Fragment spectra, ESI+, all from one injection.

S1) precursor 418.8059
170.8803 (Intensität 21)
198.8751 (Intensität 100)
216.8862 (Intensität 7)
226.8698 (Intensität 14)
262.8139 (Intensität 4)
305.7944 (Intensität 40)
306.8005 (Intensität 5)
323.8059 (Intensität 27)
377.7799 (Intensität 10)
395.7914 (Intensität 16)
Likely inorganic or metal-containing ion. It comes off at 289 s.

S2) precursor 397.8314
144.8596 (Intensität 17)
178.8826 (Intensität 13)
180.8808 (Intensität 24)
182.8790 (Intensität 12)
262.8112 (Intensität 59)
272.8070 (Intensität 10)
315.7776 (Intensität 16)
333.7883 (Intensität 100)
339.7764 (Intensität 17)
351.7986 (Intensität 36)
Likely inorganic or metal-containing ion. It comes off at 287 s.

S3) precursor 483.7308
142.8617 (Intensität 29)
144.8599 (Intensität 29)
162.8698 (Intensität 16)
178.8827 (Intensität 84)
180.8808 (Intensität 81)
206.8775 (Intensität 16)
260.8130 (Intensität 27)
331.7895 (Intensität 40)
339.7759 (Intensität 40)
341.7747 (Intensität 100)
Likely inorganic or metal-containing ion. It comes off at 288 s.

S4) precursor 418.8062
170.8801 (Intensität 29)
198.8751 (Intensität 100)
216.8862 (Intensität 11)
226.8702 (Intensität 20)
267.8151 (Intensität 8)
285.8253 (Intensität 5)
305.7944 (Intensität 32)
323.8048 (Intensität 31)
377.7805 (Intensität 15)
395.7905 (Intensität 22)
Likely inorganic or metal-containing ion. It comes off at 294 s.

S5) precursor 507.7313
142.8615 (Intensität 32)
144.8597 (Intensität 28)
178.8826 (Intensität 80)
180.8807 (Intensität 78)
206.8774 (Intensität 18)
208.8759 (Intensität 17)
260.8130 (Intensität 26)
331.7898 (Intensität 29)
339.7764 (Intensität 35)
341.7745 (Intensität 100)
Likely inorganic or metal-containing ion. It comes off at 292 s.

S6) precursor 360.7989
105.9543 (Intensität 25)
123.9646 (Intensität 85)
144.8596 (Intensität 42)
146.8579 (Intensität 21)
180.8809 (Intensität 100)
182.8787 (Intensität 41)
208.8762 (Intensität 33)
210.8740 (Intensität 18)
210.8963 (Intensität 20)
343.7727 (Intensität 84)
Likely inorganic or metal-containing ion. It comes off at 291 s.

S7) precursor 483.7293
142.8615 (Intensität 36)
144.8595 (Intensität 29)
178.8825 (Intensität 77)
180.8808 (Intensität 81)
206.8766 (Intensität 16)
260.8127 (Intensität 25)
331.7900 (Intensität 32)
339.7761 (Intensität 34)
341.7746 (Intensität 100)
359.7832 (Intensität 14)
Likely inorganic or metal-containing ion. It comes off at 283 s.

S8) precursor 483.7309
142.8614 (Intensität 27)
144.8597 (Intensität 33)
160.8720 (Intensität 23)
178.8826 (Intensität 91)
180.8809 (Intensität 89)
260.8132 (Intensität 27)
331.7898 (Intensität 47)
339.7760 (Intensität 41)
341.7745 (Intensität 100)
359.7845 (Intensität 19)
Likely inorganic or metal-containing ion. It comes off at 293 s.

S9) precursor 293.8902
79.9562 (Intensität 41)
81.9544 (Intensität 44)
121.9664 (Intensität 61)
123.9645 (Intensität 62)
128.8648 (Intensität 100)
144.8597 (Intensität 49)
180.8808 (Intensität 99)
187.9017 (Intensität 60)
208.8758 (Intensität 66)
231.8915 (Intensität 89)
Likely inorganic or metal-containing ion. It comes off at 288 s.

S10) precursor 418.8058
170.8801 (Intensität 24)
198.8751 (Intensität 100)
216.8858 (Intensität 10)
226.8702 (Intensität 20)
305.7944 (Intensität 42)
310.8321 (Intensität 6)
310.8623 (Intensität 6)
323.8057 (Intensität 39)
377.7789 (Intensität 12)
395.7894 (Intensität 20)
Likely inorganic or metal-containing ion. It comes off at 284 s.

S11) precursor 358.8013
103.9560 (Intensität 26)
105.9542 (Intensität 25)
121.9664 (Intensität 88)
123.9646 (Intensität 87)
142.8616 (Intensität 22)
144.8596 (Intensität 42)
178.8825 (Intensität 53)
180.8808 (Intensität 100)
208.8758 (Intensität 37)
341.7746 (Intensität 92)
Likely inorganic or metal-containing ion. It comes off at 284 s.

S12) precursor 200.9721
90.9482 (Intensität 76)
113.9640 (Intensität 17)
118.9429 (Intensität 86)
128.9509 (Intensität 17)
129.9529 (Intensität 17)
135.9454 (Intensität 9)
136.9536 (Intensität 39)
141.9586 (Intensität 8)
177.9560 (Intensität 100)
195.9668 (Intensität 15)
Likely inorganic or metal-containing ion. It comes off at 294 s.

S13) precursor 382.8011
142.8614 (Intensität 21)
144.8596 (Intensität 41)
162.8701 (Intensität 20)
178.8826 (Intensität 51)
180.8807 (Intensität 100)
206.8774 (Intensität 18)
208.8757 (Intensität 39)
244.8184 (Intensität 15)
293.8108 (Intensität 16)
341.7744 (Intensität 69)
Likely inorganic or metal-containing ion. It comes off at 285 s.

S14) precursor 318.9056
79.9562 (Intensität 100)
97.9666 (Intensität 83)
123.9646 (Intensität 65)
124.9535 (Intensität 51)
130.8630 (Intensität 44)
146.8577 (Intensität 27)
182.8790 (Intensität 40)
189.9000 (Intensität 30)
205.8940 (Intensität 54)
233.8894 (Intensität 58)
Likely inorganic or metal-containing ion. It comes off at 293 s.

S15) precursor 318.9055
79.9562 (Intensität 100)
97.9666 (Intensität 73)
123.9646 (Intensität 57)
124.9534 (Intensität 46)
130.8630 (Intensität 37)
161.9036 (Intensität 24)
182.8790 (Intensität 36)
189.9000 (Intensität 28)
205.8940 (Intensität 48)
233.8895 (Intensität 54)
Likely inorganic or metal-containing ion. It comes off at 287 s.

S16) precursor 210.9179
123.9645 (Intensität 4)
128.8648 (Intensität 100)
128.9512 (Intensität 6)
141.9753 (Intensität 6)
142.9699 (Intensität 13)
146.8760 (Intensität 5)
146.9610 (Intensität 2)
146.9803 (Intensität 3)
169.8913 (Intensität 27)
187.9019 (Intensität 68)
Likely inorganic or metal-containing ion. It comes off at 292 s.

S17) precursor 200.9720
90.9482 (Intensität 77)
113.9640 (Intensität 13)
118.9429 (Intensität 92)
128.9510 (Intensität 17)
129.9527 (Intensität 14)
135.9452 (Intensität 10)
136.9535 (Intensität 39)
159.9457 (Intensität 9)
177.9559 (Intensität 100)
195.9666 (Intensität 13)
Likely inorganic or metal-containing ion. It comes off at 286 s.

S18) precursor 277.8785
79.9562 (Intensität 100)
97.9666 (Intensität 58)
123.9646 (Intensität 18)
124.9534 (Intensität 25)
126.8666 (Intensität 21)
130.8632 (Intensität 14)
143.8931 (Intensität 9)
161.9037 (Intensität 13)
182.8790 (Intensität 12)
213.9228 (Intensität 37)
Likely inorganic or metal-containing ion. It comes off at 294 s.

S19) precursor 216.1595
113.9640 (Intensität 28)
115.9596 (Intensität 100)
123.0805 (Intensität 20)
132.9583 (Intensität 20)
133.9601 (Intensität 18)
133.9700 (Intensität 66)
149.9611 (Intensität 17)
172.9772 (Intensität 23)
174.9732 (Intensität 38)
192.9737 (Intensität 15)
Ion formula probably C11H22NO3+. The call may need more than this one scan. Some main peaks are unassigned, so the spectrum may be mixed. It comes off at 286 s.

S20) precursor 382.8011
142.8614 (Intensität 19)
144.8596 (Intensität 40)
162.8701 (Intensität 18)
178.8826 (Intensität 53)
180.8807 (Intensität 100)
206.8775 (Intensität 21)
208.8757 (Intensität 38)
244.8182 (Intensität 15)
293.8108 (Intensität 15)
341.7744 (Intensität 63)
Likely inorganic or metal-containing ion. It comes off at 291 s.

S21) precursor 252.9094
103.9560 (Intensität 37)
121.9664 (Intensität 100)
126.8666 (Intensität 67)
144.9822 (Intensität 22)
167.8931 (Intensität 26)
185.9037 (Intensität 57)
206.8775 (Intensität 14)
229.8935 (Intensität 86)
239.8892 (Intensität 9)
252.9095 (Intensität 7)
Likely inorganic or metal-containing ion. It comes off at 289 s.

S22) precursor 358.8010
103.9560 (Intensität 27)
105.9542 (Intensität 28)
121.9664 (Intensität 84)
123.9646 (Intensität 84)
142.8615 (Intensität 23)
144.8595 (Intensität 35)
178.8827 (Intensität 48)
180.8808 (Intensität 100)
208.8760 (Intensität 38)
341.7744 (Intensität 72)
Likely inorganic or metal-containing ion. It comes off at 293 s.

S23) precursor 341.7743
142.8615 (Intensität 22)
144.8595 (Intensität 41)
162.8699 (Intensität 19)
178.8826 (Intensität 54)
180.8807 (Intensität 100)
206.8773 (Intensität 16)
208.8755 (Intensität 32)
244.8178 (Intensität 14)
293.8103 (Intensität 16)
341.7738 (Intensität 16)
Likely inorganic or metal-containing ion. It comes off at 285 s.

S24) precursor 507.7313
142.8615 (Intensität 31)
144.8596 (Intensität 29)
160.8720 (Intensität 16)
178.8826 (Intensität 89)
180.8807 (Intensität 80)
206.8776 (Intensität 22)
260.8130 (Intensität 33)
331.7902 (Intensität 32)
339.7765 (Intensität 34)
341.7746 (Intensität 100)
Likely inorganic or metal-containing ion. It comes off at 287 s.

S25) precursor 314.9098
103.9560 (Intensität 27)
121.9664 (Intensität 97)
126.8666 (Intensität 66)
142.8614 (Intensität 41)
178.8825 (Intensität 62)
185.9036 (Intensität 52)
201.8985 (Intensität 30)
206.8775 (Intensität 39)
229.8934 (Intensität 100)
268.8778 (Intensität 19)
Likely inorganic or metal-containing ion. It comes off at 292 s.

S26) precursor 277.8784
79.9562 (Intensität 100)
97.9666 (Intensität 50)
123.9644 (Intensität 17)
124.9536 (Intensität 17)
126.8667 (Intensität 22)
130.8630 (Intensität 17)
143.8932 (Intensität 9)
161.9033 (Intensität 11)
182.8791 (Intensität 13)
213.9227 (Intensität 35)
Likely inorganic or metal-containing ion. It comes off at 289 s.

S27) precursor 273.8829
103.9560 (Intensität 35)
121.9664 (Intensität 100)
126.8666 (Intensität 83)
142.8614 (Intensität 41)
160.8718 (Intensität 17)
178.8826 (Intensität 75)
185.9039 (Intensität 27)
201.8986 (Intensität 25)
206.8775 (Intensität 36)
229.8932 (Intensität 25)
Likely inorganic or metal-containing ion. It comes off at 291 s.

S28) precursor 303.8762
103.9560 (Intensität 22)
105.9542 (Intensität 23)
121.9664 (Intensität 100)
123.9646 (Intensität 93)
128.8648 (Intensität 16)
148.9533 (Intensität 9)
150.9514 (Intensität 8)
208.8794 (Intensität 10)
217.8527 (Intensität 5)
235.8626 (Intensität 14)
Likely inorganic or metal-containing ion. It comes off at 286 s.

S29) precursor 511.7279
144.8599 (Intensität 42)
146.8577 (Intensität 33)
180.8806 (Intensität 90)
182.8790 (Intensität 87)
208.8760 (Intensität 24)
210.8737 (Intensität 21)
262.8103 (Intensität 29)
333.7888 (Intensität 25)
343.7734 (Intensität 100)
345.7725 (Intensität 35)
Likely inorganic or metal-containing ion. It comes off at 285 s.

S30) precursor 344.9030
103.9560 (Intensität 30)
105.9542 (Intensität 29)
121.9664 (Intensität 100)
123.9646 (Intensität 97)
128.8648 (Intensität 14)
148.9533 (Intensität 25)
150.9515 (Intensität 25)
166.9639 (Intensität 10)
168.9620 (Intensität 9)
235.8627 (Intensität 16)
Likely inorganic or metal-containing ion. It comes off at 287 s.

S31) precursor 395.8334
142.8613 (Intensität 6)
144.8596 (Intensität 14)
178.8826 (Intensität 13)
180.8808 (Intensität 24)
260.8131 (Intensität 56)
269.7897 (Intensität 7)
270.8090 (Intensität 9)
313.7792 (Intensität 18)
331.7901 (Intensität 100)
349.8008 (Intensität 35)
Likely inorganic or metal-containing ion. It comes off at 290 s.

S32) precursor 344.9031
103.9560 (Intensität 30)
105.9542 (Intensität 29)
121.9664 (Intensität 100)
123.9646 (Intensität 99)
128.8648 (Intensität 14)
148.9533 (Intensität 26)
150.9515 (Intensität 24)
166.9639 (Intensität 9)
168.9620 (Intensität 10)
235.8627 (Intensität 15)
Likely inorganic or metal-containing ion. It comes off at 293 s.

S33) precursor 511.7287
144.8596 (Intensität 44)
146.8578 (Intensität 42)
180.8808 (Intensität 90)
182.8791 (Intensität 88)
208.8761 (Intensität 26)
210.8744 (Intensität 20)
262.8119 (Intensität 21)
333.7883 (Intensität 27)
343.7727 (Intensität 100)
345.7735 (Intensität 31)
Likely inorganic or metal-containing ion. It comes off at 290 s.

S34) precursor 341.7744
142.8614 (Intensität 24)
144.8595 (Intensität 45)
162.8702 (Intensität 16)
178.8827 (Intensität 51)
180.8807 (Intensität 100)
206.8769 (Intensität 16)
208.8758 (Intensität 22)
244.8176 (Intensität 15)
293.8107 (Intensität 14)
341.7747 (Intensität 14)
Likely inorganic or metal-containing ion. It comes off at 290 s.

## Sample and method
Mass spectrometer: Q Exactive
Sample: material: domoic acid standard; run type: standard
Dataset: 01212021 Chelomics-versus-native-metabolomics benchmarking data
Tags: siderophore, benchmarking, metal-binding, domoic acid
